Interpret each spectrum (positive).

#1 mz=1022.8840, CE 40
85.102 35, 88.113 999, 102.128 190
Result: Low-mass fragments fit 102.128 C6H16N+, 88.113 C5H14N+. No formula scored well. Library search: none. The spectrum may be mixed. It comes off at 979 s.

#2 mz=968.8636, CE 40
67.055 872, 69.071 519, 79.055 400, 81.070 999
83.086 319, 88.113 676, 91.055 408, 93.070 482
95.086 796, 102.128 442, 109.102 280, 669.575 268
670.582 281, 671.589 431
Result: Tentative composition C62H114NO6+. A better scan would help confirm this. It comes off at 980 s.
Assigned peaks: 67.055 C5H7+; 69.071 C5H9+; 79.055 C6H7+; 81.070 C6H9+; 83.086 C6H11+; 88.113 C5H14N+; 91.055 C7H7+; 93.070 C7H9+; 95.086 C7H11+; 102.128 C6H16N+; 109.102 C8H13+; 669.575 C43H75NO4+•; 670.582 C43H76NO4+; 671.589 C43H77NO4+•

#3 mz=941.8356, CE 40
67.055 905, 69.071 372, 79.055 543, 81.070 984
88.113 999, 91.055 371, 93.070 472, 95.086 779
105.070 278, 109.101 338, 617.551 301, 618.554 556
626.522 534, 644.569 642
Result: The ion is C60H110NO6+. Likely class: Glycerolipids. The selected precursor is its M+1 isotope peak. It comes off at 981 s.

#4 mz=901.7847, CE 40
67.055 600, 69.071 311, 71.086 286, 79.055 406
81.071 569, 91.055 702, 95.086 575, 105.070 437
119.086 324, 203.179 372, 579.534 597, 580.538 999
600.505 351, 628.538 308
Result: Low-mass fragments fit 119.086 C9H11+, 105.070 C8H9+, 95.086 C7H11+, 91.055 C7H7+, 81.071 C6H9+, 79.055 C6H7+, 71.086 C5H11+, 69.071 C5H9+, 67.055 C5H7+. No formula scored well. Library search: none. The spectrum may be mixed. It comes off at 981 s.

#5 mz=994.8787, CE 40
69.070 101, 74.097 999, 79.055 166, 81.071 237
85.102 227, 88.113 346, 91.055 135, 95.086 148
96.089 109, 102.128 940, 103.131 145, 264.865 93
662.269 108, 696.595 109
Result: Tentative composition C64H116NO6+. It comes off at 980 s.
Assigned peaks: 69.070 C5H9+; 79.055 C6H7+; 81.071 C6H9+; 85.102 C6H13+; 91.055 C7H7+; 95.086 C7H11+; 696.595 C45H78NO4+

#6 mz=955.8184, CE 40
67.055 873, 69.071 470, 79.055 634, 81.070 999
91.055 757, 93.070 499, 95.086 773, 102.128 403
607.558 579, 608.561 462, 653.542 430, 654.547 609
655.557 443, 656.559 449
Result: Low-mass fragments fit 102.128 C6H16N+, 95.086 C7H11+, 93.070 C7H9+, 91.055 C7H7+, 81.070 C6H9+, 79.055 C6H7+, 69.071 C5H9+, 67.055 C5H7+. No formula scored well. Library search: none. The spectrum may be mixed. It comes off at 979 s.

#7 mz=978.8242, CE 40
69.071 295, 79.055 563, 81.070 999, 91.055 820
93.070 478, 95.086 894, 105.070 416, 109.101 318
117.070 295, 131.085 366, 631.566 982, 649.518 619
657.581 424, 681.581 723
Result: Low-mass fragments fit 131.085 C10H11+, 117.070 C9H9+, 109.101 C8H13+, 105.070 C8H9+, 95.086 C7H11+, 93.070 C7H9+, 91.055 C7H7+, 81.070 C6H9+, 79.055 C6H7+, 69.071 C5H9+. No formula scored well. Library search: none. The spectrum may be mixed. It comes off at 980 s.

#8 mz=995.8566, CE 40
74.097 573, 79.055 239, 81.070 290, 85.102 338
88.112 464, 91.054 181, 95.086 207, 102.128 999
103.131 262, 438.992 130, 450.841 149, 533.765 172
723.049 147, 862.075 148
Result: Low-mass fragments fit 102.128 C6H16N+, 95.086 C7H11+, 91.054 C7H7+, 88.112 C5H14N+, 85.102 C6H13+, 81.070 C6H9+, 79.055 C6H7+, 74.097 C4H12N+. No formula scored well. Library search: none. The spectrum may be mixed. It comes off at 978 s.

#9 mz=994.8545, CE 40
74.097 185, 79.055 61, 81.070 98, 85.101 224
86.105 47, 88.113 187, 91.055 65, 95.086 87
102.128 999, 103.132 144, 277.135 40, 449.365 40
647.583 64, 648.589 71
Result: Low-mass fragments fit 102.128 C6H16N+, 95.086 C7H11+, 91.055 C7H7+, 88.113 C5H14N+, 85.101 C6H13+, 81.070 C6H9+, 79.055 C6H7+, 74.097 C4H12N+. No formula scored well. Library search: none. The spectrum may be mixed. It comes off at 978 s.

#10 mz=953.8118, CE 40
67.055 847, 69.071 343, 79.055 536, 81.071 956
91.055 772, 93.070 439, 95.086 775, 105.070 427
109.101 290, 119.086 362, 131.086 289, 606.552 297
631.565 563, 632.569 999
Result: Low-mass fragments fit 131.086 C10H11+, 119.086 C9H11+, 109.101 C8H13+, 105.070 C8H9+, 95.086 C7H11+, 93.070 C7H9+, 91.055 C7H7+, 81.071 C6H9+, 79.055 C6H7+, 69.071 C5H9+, 67.055 C5H7+. No formula scored well. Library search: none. The spectrum may be mixed. It comes off at 981 s.

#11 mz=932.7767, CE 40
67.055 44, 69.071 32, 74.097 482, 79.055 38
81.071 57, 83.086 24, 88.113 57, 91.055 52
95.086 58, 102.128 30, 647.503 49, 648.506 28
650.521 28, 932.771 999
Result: Tentative composition C59H104NaO6+. The selected precursor is its M+1 isotope peak. The spectrum may be mixed. It comes off at 979 s.

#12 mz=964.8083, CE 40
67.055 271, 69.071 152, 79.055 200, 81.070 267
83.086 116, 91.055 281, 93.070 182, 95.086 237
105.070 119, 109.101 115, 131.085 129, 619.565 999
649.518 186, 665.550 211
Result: Low-mass fragments fit 131.085 C10H11+, 109.101 C8H13+, 105.070 C8H9+, 95.086 C7H11+, 93.070 C7H9+, 91.055 C7H7+, 83.086 C6H11+, 81.070 C6H9+, 79.055 C6H7+, 69.071 C5H9+, 67.055 C5H7+. No formula scored well. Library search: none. The spectrum may be mixed. It comes off at 981 s.

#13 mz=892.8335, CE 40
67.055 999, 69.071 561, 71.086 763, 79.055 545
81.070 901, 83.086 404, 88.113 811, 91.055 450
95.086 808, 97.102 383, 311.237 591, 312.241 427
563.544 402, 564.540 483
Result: Tentative composition C56H110NO6+. It comes off at 980 s.
Assigned peaks: 67.055 C5H7+; 69.071 C5H9+; 71.086 C5H11+; 79.055 C6H7+; 81.070 C6H9+; 83.086 C6H11+; 91.055 C7H7+; 95.086 C7H11+; 97.102 C7H13+; 311.237 C22H31O+; 563.544 C37H71O3+; 564.540 C36H70NO3+

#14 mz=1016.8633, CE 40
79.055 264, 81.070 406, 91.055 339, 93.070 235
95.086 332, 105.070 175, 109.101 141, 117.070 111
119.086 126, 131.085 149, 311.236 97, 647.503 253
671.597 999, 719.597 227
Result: Ion C66H114NO6+, likely [M+NH4]+ of C66H110O6; structure open. Likely class: Glycerolipids. It comes off at 981 s.
Assigned peaks: 79.055 C6H7+; 81.070 C6H9+; 91.055 C7H7+; 93.070 C7H9+; 95.086 C7H11+; 105.070 C8H9+; 109.101 C8H13+; 117.070 C9H9+; 119.086 C9H11+; 131.085 C10H11+; 311.236 C22H31O+; 647.503 C43H67O4+; 671.597 C44H79O4+; 719.597 C48H79O4+

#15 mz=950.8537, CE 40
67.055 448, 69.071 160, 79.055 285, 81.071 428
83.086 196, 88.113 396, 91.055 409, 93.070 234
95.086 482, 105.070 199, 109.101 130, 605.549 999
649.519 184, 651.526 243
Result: Tentative composition C62H112NO5+. Another ion of the same compound would help confirm this. It comes off at 979 s.
Assigned peaks: 67.055 C5H7+; 69.071 C5H9+; 79.055 C6H7+; 81.071 C6H9+; 83.086 C6H11+; 88.113 C5H14N+; 91.055 C7H7+; 93.070 C7H9+; 95.086 C7H11+; 105.070 C8H9+; 109.101 C8H13+; 605.549 C39H73O4+; 651.526 C42H69NO4+•

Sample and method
Species: Mus musculus
Acquired on: Thermo Q Exactive Plus Orbitrap
Material: heart
Treatment: sham surgery (control)
Genotype: Fgf21 floxed control (wild type)
Time: 3 days post-surgery
Method: positive ion mode, reversed phase C18
This injection: sample source: Heart
Data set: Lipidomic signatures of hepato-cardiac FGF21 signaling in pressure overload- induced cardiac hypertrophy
